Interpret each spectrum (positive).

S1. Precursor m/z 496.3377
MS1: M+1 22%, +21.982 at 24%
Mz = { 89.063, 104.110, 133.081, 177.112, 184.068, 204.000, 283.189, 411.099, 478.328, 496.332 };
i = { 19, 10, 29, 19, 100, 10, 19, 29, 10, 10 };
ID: Composition C24H51NO7P+; not identified further. This scan alone may not settle the call. Much of the strong signal is not assigned to this ion. Observed at 137 s.

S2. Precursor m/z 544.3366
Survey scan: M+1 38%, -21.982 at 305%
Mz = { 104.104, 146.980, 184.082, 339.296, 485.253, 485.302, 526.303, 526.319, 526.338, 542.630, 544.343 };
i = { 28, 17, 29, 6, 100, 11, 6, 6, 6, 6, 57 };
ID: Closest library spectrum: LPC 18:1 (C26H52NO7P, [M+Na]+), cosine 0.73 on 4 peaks; too weak to name it. Observed at 137 s.

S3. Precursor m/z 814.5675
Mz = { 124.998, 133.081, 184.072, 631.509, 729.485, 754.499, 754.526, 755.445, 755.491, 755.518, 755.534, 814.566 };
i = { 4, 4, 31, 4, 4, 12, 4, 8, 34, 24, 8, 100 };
annotation = ["", "", "", "", "C41H71NaO7P+ loss of C5H11N", "", "", "", "C43H73NaO7P+ loss of C3H9N", "", "", "C46H82NNaO7P+ precursor"]
ID: Ion formula probably C46H82NNaO7P+. Likely class: Glycerophospholipids. This ion alone may not settle the call. Confidence 0.85. The spectrum may be mixed. Observed at 137 s.

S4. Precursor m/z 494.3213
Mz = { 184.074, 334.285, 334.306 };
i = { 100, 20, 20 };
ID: A weak lead: LPC 16:1, C24H48NO7P, [M+H]+. Confidence 0.64. The spectrum may be mixed. Observed at 138 s.

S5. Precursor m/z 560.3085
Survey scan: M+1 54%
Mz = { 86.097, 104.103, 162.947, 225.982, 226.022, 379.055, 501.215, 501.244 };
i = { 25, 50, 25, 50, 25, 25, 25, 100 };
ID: Ion formula probably C26H52KNO7P+. Observed at 138 s.

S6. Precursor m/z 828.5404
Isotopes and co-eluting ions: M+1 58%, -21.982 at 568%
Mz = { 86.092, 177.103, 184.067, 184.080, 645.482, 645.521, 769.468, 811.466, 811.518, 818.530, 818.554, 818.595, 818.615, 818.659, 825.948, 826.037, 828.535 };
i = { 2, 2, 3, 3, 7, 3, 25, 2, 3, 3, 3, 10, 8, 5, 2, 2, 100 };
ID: Mass differences fit NH3 to 811.518, C3H9N to 769.468. Observed at 139 s.

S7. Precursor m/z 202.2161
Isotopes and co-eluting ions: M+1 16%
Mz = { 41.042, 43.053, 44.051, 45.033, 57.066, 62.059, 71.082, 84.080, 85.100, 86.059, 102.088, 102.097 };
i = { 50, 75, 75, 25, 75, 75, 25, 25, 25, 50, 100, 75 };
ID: Small ions: 85.100 C6H13+, 62.059 C2H8NO+, 45.033 C2H5O+, 43.053 C3H7+. Observed at 140 s.

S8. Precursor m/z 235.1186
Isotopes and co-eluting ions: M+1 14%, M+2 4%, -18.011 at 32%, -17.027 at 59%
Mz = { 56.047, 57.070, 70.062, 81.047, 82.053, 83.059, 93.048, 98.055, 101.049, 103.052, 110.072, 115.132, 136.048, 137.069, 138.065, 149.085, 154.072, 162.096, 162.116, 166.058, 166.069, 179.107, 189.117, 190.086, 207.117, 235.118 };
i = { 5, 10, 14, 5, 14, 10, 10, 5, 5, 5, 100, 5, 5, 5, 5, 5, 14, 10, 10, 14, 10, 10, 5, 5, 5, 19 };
annotation = ["", "C4H9+", "", "", "", "C4H7N2+", "", "", "", "", "C5H8N3+", "", "", "", "C6H8N3O+ loss of C5H7NO", "", "", "", "", "", "", "", "", "", "", "C11H15N4O2+ precursor"]
ID: [M+H]+ of C11H14N4O2; best candidate, uncertain: Cyclo(his-pro), O=C1C(Cc2cnc[nH]2)N=C(O)C2CCCN12. Likely class: Carboxylic acids and derivatives. Confidence 0.56. Observed at 140 s.
Possible structures for C11H14N4O2 [M+H]+ (probability): Cyclo(his-pro), O=C1C(Cc2cnc[nH]2)N=C(O)C2CCCN12 56% | not listed 44%

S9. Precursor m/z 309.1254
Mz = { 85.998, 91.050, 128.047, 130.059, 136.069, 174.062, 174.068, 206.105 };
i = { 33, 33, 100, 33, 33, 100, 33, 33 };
annotation = ["", "C2H7N2O2+", "", "", "", "", "", ""]
ID: [M+H]+ of C15H20N2O3S; best candidate, uncertain: benzylpenilloic acid, CC1(C)SC(CNC(=O)Cc2ccccc2)NC1C(=O)O. Confidence 0.69. Observed at 140 s.
Possible structures for C15H20N2O3S [M+H]+ (probability): benzylpenilloic acid, CC1(C)SC(CNC(=O)Cc2ccccc2)NC1C(=O)O 69% | not listed 31%

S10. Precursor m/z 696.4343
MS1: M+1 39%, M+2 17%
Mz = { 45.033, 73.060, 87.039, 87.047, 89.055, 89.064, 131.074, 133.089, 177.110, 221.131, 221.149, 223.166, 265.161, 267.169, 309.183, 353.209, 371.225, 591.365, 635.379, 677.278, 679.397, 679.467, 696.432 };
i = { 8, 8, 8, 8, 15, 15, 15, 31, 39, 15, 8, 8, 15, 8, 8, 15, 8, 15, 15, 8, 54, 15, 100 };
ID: Ion formula probably C30H66NO16+. Observed at 140 s.

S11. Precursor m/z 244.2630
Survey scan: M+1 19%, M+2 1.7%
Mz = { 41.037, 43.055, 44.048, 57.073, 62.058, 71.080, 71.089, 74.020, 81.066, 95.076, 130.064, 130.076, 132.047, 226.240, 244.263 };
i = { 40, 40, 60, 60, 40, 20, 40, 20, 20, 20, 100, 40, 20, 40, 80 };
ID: Ion formula probably C15H34NO+. This spectrum alone may not be enough to confirm it. Observed at 141 s.

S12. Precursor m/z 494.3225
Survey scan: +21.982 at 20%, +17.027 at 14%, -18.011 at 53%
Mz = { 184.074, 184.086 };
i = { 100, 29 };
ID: A weak lead: LPC 16:1, C24H48NO7P, [M+H]+. This scan alone may not settle the call. Confidence 0.54. Observed at 141 s.

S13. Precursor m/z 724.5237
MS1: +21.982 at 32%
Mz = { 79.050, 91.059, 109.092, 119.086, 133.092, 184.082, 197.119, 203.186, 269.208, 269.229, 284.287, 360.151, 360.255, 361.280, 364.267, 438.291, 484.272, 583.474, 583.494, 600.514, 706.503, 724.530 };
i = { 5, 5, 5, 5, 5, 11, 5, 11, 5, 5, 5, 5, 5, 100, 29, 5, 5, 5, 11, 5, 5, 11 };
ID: Composition C41H75NO7P+; not identified further. Observed at 141 s.

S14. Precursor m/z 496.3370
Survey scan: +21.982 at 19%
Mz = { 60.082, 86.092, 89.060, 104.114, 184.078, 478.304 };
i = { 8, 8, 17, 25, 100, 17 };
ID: Composition C24H51NO7P+; not identified further. Possibly formed in the source. Much of the strong signal is not assigned to this ion. Observed at 142 s.

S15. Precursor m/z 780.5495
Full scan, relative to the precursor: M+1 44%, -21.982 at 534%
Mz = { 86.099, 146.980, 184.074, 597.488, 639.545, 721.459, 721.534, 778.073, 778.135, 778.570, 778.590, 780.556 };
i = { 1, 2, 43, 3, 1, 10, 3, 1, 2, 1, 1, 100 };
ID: C44H79NO8P+; most likely C44H78NO8P as [M+H]+. No structure assigned. Confidence 0.84. Observed at 143 s.

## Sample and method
Organism or sample type: Homo sapiens
Mass spectrometer: ABI Sciex 6600 TripleTOF
Run details: strain: PLC/PRF/5 (PLC) hepatocellular carcinoma cell line; material: Cultured cells; genotype: circLARP2 knockout; chromatography: HILIC; ACQUITY UPLC BEH Amide (100 x 2.1mm,1.7um)
Dataset: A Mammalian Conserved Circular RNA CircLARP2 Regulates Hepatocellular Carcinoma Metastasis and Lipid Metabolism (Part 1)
